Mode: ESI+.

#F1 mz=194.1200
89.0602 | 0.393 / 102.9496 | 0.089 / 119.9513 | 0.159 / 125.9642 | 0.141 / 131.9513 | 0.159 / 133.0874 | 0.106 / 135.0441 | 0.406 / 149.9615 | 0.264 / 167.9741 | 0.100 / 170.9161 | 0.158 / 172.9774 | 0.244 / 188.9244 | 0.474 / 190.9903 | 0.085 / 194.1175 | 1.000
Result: Ion C11H16NO2+, likely [M+H]+ of C11H15NO2; structure open. It comes off at 5 s.

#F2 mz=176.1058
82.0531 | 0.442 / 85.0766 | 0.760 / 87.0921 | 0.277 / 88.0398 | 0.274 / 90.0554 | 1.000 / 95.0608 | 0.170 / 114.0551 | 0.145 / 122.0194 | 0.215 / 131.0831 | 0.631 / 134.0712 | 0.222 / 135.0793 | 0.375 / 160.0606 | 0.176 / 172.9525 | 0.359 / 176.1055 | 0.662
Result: Ion formula probably C9H15NNaO+. Another ion of the same compound would help confirm this. Some main peaks are unassigned, so the spectrum may be mixed. It comes off at 5 s.

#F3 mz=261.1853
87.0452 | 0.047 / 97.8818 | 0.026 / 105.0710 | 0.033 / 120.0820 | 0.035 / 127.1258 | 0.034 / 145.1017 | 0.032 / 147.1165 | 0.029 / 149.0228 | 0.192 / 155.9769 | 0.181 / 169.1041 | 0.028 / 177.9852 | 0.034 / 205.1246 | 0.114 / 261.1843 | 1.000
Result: Precursor loses C4H8 to 205.1246. Small ions: 87.0452 C4H7O2+. It comes off at 7 s.

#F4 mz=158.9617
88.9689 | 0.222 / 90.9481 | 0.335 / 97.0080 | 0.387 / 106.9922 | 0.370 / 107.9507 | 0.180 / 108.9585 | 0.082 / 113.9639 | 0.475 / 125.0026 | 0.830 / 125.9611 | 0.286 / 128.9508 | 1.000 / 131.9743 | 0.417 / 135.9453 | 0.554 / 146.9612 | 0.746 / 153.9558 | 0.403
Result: Likely inorganic or metal-containing ion. Confidence 0.80. It comes off at 8 s.

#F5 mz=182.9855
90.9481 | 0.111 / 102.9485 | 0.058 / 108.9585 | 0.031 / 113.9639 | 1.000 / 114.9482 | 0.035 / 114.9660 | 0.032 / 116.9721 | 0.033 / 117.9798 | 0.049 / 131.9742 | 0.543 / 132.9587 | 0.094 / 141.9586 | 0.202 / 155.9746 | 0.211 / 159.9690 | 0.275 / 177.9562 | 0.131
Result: Likely inorganic or metal-containing ion. Confidence 0.80. It comes off at 8 s.

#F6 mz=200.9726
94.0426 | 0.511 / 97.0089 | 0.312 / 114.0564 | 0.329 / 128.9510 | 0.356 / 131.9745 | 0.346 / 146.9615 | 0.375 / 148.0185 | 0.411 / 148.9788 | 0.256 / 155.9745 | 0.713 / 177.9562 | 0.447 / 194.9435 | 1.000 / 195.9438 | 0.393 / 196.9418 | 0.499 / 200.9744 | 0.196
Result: Likely inorganic or metal-containing ion. Confidence 0.80. It comes off at 9 s.

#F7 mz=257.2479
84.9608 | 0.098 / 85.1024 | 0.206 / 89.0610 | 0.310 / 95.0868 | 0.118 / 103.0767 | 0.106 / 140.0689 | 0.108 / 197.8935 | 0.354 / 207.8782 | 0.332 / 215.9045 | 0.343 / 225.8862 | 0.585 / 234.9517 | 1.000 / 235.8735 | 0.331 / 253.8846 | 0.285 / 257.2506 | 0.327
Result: Ion C16H33O2+, likely [M+H]+ of C16H32O2; structure open. Some main peaks are unassigned, so the spectrum may be mixed. It comes off at 9 s.

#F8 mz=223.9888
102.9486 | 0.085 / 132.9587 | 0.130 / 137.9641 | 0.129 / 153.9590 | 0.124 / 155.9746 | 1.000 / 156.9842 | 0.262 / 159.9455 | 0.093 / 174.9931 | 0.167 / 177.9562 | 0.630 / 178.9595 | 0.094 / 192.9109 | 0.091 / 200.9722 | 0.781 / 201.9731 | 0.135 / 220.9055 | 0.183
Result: Likely inorganic or metal-containing ion. Confidence 0.80. It comes off at 9 s.

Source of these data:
Organism: Homo sapiens
MS platform: Q Exactive
Preparation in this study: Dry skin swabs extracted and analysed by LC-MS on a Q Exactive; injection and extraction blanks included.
Time: 6 days since placement
Clinical group: post rupture
Material: skin swab, left hip (dry swab)
Title: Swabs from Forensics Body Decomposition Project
